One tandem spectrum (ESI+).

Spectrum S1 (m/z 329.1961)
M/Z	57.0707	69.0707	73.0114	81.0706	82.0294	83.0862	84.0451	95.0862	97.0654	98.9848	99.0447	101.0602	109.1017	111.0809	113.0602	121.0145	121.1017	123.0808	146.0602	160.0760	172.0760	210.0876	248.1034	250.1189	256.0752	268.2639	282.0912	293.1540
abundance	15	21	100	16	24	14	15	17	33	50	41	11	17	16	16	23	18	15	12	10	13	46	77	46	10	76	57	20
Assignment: Ion formula probably C17H29O6+. This spectrum alone may not be enough to confirm it. RT = 26.3 min

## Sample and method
Source given for the study: environmental samples
Method: amino acid targeted analysis
Material: fracking fluid
Study: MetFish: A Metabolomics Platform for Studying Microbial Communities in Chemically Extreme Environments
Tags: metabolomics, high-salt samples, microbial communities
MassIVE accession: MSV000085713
